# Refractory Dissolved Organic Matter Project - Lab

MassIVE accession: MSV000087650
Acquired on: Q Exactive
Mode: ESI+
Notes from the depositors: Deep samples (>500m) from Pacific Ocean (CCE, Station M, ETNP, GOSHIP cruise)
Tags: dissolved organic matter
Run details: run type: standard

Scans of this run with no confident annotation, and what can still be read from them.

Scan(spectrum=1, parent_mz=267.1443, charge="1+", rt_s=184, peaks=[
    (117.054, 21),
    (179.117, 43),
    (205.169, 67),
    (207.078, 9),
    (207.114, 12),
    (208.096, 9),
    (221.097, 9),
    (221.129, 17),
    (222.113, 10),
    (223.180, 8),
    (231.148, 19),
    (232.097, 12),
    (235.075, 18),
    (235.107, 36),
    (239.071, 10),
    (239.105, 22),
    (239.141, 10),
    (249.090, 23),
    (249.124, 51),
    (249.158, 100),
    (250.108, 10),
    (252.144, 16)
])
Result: Low-mass fragments fit 117.054 C5H9O3+.

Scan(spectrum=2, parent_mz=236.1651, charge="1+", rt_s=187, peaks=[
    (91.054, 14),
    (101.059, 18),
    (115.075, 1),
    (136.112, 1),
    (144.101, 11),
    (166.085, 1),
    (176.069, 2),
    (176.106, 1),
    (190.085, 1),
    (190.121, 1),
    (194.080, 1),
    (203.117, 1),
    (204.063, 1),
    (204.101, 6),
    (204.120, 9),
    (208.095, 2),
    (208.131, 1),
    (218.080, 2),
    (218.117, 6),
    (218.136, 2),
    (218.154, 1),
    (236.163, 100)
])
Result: Low-mass fragments fit 144.101 C7H14NO2+, 101.059 C5H9O2+, 91.054 C7H7+. Possible markers: 91.054 (benzyl or tropylium).

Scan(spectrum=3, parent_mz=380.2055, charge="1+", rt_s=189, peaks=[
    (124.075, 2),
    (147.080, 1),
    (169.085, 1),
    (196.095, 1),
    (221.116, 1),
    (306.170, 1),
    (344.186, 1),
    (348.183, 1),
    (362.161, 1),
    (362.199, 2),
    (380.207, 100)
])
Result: Tentative composition C20H30NO6+.

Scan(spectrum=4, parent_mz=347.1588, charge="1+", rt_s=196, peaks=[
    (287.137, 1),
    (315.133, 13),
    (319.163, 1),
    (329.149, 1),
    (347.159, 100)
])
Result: Tentatively COc1cc(-c2nc3c(n2O)C(=O)CC(C)(C)C3)cc(OC)c1OC or a related isomer (C18H22N2O5, [M+H]+). Estimated probability 0.61.
Peaks:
347.159: C18H23N2O5+ precursor
319.163: C17H23N2O4+ (loss of CO)
315.133: C17H19N2O4+ (loss of CH4O)
287.137: C16H19N2O3+ (loss of C2H4O2)
Candidates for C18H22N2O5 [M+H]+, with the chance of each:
COc1cc(-c2nc3c(n2O)C(=O)CC(C)(C)C3)cc(OC)c1OC (38%)
COC(=O)C1CCN(C2CC(=O)N(c3ccccc3OC)C2=O)CC1 (3%)
none of these (59%)

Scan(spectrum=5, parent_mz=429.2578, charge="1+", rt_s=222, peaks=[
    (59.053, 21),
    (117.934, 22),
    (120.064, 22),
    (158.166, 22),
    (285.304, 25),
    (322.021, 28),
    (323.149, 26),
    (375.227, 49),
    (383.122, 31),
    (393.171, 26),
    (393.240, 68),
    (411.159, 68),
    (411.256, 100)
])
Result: The ion is C21H37N2O7+. This scan alone may not settle the call.

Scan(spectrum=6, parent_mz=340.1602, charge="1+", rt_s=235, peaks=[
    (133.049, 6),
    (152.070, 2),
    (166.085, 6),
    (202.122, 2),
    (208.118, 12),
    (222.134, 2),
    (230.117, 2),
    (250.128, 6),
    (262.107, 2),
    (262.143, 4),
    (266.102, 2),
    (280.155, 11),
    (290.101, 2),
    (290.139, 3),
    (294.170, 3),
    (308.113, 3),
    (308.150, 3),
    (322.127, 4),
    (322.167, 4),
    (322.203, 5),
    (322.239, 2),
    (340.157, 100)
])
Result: Losses from the precursor: C5H8O4 to 208.118. Low-mass fragments fit 133.049 C5H9O4+.

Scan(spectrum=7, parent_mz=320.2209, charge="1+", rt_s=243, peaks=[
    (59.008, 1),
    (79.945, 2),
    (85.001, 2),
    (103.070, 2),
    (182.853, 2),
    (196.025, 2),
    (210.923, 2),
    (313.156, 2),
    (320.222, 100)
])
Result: Tentative composition C19H30NO3+.

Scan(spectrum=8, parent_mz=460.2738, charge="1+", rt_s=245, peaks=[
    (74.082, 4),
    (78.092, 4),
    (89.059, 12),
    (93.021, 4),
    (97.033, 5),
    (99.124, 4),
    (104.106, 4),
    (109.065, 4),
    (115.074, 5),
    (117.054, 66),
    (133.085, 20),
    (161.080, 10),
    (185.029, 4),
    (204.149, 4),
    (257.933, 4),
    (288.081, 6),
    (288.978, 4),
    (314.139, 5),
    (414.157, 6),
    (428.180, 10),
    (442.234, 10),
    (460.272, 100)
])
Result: [M+NH4]+ of C19H38O11; best candidate, uncertain: O=C(O)CCOCCOCCOCCOCCOCCOCCOCCOCCO. Estimated probability 0.67.
Peaks:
460.272: C19H42NO11+ precursor
185.029: C4H9O8+
161.080: C7H13O4+
133.085: C6H13O3+
117.054: C5H9O3+
109.065: C7H9O+
89.059: C4H9O2+
Candidates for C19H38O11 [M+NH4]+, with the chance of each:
O=C(O)CCOCCOCCOCCOCCOCCOCCOCCOCCO (67%)
none of these (33%)

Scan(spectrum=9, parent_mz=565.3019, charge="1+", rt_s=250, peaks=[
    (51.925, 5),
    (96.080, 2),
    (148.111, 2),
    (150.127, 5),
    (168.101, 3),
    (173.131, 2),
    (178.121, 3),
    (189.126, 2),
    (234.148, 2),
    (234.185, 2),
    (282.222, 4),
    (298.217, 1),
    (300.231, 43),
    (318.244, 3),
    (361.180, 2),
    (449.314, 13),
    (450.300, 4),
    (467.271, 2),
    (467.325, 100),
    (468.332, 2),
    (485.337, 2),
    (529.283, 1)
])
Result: Losses from the precursor: H3PO4 to 467.325. Low-mass fragments fit 150.127 C10H16N+.

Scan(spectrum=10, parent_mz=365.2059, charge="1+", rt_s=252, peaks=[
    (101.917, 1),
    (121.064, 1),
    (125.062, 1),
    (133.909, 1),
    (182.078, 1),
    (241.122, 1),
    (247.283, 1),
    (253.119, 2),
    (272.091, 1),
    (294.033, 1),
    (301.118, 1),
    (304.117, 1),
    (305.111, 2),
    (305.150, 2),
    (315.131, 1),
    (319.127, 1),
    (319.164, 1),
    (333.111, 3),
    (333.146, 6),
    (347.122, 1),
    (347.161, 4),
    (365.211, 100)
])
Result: Losses from the precursor: C2H6O to 319.164. Low-mass fragments fit 121.064 C8H9O+.

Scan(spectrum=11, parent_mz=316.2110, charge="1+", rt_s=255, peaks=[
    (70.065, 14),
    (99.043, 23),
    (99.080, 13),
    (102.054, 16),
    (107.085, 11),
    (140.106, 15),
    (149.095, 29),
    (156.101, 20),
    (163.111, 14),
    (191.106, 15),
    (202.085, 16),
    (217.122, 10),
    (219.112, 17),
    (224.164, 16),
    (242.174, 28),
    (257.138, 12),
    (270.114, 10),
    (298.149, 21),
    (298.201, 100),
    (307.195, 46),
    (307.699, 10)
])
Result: The ion is C16H30NO5+.

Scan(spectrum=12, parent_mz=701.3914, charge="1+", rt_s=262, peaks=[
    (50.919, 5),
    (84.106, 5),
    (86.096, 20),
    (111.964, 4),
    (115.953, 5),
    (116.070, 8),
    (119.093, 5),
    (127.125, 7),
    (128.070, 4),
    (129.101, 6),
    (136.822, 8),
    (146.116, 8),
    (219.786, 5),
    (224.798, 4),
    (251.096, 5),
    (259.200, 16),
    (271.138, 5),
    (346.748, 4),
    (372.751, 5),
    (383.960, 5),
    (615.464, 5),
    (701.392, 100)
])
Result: Low-mass fragments fit 129.101 C6H13N2O+, 128.070 C6H10NO2+, 116.070 C5H10NO2+, 86.096 C5H12N+. Possible markers: 86.096 (leucine or isoleucine immonium).

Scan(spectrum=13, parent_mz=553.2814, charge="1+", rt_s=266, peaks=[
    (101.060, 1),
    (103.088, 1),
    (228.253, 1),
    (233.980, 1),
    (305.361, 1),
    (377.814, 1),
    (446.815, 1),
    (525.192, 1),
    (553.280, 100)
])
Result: The ion is C23H46NaO13+. This ion alone may not settle the call.

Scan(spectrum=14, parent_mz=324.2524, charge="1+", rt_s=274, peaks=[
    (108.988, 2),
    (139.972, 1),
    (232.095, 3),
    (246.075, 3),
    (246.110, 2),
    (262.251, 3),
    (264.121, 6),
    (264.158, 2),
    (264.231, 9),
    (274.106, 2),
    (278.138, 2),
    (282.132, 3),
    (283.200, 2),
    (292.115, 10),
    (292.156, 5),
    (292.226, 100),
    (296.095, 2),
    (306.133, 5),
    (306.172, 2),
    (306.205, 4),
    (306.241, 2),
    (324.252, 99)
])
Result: Losses from the precursor: CH4O to 292.226. Formula candidates: C19H34NO3+ (score 0.79, explains 37%). Top candidate: [M+H]+ of C19H33NO3. Under C19H34NO3+: main product ions: 292.226 C18H30NO2+, 264.231 C17H30NO+.

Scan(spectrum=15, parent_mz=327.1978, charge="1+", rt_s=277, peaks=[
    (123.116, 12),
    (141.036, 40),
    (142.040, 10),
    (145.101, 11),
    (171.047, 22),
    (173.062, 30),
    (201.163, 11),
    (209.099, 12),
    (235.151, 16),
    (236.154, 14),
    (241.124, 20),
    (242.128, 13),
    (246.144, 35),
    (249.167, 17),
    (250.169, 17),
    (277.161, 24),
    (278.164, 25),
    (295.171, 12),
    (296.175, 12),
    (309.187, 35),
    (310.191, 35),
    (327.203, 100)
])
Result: Losses from the precursor: H2O to 309.187, CH4O to 295.171. Low-mass fragments fit 123.116 C9H15+.

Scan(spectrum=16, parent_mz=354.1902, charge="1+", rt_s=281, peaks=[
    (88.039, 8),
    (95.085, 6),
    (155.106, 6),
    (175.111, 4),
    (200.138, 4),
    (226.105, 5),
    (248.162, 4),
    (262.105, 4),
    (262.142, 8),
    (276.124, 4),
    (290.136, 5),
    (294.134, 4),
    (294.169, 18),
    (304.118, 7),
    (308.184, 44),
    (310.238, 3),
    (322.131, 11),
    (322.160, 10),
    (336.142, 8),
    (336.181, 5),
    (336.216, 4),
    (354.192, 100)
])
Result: Losses from the precursor: CH2O2 to 308.184, C2H4O2 to 294.169. Formula candidates: C18H28NO6+ (score 0.96, explains 55%). Top candidate: [M+H]+ of C18H27NO6. Under C18H28NO6+: fragment formulas: 308.184 C17H26NO4+, 294.169 C16H24NO4+, 290.136 C16H20NO4+, 262.142 C15H20NO3+, 248.162 C15H22NO2+, 226.105 C11H16NO4+, 175.111 C12H15O+, 155.106 C9H15O2+, 95.085 C7H11+, 88.039 C3H6NO2+.

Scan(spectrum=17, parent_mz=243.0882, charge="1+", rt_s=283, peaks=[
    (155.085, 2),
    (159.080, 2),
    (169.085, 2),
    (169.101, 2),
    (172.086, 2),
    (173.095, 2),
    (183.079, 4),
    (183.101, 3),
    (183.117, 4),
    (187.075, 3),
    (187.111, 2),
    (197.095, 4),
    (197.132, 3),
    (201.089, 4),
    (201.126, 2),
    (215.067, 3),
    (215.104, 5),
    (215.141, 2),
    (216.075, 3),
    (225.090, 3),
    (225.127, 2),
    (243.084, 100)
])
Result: Low-mass fragments fit 172.086 C10H10N3+, 169.101 C13H13+.

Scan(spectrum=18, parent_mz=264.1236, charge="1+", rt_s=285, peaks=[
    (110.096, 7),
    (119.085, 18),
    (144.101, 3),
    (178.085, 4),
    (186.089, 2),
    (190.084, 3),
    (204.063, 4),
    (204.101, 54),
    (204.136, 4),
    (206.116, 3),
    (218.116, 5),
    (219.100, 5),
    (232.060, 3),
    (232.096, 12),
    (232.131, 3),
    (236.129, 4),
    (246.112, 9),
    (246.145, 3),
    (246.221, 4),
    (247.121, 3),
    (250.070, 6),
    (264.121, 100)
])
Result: Losses from the precursor: H2O to 246.112. Low-mass fragments fit 144.101 C7H14NO2+, 119.085 C9H11+, 110.096 C7H12N+.

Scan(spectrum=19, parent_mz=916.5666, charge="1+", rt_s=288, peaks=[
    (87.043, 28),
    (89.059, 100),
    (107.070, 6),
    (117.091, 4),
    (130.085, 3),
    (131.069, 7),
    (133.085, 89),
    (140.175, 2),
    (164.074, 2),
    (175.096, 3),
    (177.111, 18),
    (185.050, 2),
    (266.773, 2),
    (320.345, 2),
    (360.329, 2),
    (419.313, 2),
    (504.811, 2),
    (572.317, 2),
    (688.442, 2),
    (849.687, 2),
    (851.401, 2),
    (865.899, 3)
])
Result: Likely OCCOCCOCCOCCOCCOCCOCCOCCOCCOCCOCCOCCOCCOCCOCCOCCOCCOCCOCCOCCO (C40H82O21, [M+NH4]+). Likely class: Organooxygen compounds. Estimated probability 0.76.
Peaks:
177.111: C8H17O4+ from *CCOCCOCCOCCO
133.085: C6H13O3+ from *CCOCCOCCO
131.069: C6H11O3+
107.070: C4H11O3+ from *OCCOCCO
89.059: C4H9O2+ from *CCOCCO
87.043: C4H7O2+
Candidates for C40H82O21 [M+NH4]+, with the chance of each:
OCCOCCOCCOCCOCCOCCOCCOCCOCCOCCOCCOCCOCCOCCOCCOCCOCCOCCOCCOCCO (76%)
none of these (24%)

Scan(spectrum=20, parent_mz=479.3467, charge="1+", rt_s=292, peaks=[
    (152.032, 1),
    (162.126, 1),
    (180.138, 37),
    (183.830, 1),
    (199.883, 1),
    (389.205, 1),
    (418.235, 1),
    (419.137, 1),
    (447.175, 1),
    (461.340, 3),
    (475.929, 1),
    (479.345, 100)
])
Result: Tentative composition C27H47N2O5+. Estimated probability 0.52.
Peaks:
479.345: C27H47N2O5+ precursor
180.138: C11H18NO+

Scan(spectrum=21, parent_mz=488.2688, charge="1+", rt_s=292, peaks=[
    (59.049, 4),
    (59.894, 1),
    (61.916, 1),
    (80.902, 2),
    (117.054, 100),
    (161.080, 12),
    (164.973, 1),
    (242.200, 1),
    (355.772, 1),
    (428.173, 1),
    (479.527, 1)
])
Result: Formula candidates: C20H42NO12+ (score 0.78, explains 62%). Under C20H42NO12+: fragment formulas: 161.080 C7H13O4+, 117.054 C5H9O3+, 59.049 C3H7O+.

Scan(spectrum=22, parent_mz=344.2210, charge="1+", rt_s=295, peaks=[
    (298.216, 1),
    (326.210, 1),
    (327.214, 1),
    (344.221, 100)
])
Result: C21H30NO3+; most likely C21H29NO3 as [M+H]+. No structure assigned. Estimated probability 0.72.
Peaks:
344.221: C21H30NO3+ precursor
326.210: C21H28NO2+ (loss of H2O)
298.216: C20H28NO+ (loss of CH2O2)
